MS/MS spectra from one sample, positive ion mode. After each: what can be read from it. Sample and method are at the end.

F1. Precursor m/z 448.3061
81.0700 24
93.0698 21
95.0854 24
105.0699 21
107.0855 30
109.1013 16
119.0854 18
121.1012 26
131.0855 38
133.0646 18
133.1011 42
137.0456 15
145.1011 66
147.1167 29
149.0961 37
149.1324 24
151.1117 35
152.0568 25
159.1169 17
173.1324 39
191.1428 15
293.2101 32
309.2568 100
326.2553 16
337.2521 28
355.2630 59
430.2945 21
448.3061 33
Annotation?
Precursor loses H2O to 430.2945. Best ion formula, uncertain: C26H42NO5+. A better scan would help confirm this. Confidence 0.56. It comes off at 4.8 min.

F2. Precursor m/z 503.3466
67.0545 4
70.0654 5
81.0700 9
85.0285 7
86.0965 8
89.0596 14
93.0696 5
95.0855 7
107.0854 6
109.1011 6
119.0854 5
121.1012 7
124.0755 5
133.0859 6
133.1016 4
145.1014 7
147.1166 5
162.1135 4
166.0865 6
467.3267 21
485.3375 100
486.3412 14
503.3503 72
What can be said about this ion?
Precursor loses H2O to 485.3375, 2 H2O to 467.3267. Best ion formula, uncertain: C29H47N2O5+. A better scan would help confirm this. Confidence 0.68. It comes off at 4.8 min.

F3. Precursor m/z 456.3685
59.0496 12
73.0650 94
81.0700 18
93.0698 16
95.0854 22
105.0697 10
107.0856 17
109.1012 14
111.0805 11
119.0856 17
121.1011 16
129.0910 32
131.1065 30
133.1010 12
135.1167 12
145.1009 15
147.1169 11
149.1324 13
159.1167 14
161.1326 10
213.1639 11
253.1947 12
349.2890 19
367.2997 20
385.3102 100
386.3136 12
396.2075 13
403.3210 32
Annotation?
[M+NH4]+ of C26H46O5; a weak lead is CC(CCC(O)CCO)C1CCC2C3C(O)CC4CC(O)CCC4(C)C3CC(O)C12C or something close to it. Confidence 0.56. It comes off at 4.8 min.
Chance of each structure for C26H46O5 [M+NH4]+: CC(O)C(O)CCC(C)C1CCC2C3C(O)CC4CC(O)CCC4(C)C3CC(O)C12C (12%); CC(CCC(O)C(O)CO)C1CCC2C3C(O)CC4CC(O)CCC4(C)C3CCC12C (in silico) (5%); CC(CCC(O)CCO)C1CCC2C3C(O)CC4CC(O)CCC4(C)C3CC(O)C12C (4%); something else (79%)

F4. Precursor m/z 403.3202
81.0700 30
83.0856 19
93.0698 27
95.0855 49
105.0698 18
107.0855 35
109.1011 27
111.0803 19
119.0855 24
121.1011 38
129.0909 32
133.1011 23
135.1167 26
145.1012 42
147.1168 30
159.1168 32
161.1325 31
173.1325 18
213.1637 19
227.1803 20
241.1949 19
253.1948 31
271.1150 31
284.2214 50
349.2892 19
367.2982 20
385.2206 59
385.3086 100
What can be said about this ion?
Precursor loses H2O to 385.3086, 2 H2O to 367.2982, 3 H2O to 349.2892. Likely CC(CCC(O)CCO)C1CCC2C3C(O)CC4CC(O)CCC4(C)C3CC(O)C12C or a close isomer (C26H46O5, [M+H-2H2O]+). Likely class: Steroids and steroid derivatives. Confidence 0.81. It comes off at 4.8 min.
Chance of each structure for C26H46O5 [M+H-2H2O]+: CC(O)C(O)CCC(C)C1CCC2C3C(O)CC4CC(O)CCC4(C)C3CC(O)C12C (19%); CC(CCC(O)CCO)C1CCC2C3C(O)CC4CC(O)CCC4(C)C3CC(O)C12C (13%); something else (68%)

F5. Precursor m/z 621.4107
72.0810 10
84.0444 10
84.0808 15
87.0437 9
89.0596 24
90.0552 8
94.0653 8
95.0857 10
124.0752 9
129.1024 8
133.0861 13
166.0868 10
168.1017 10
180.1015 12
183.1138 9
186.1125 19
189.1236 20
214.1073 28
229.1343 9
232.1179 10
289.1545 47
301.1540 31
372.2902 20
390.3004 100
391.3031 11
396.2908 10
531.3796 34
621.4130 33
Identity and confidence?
Low-mass fragments fit 89.0596 C4H9O2+, 84.0808 C5H10N+, 84.0444 C4H6NO+. Commonly read as 89.0596 (polyethylene glycol unit), though other structures fit. Ranked ion formulas (unconfirmed): C34H57N2O8+ (score 0.12, explains 100%). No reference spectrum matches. It comes off at 4.8 min.

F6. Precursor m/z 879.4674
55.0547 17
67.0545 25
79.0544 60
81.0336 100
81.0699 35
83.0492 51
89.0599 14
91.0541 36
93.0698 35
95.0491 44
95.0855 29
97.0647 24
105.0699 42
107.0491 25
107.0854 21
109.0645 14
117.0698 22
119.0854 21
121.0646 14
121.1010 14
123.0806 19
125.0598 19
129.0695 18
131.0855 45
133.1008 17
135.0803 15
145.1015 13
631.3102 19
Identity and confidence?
Low-mass fragments fit 83.0492 C5H7O+, 81.0336 C5H5O+, 79.0544 C6H7+. No confident formula. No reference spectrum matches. It comes off at 4.8 min.

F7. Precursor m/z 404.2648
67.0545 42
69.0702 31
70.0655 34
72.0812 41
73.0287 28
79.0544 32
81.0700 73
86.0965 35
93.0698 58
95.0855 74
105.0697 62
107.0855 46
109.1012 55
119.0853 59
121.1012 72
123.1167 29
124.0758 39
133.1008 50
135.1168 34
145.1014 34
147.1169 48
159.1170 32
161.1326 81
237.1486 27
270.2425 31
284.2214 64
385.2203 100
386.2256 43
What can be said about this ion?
Best ion formula, uncertain: C20H38NO7+. Confidence 0.56. It comes off at 4.8 min.

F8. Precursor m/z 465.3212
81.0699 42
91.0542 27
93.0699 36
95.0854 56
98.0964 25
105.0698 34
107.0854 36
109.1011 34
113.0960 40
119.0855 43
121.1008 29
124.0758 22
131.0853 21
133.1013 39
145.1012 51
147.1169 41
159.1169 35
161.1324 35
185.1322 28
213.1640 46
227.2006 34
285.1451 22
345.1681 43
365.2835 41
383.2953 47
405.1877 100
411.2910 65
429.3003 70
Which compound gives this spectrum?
Precursor loses 2 H2O to 429.3003, 3 H2O to 411.2910. Low-mass fragments fit 145.1012 C11H13+, 119.0855 C9H11+, 95.0854 C7H11+. No confident formula. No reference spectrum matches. It comes off at 4.9 min.

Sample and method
Sample origin: Homo sapiens
Acquired on: Q Exactive
Study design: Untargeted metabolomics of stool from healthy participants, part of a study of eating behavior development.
Clinical group: healthy
Material: stool
Method: C18 RP-UHPLC, Q Exactive, positive mode
Extract: ethanol-water (9:1)
Data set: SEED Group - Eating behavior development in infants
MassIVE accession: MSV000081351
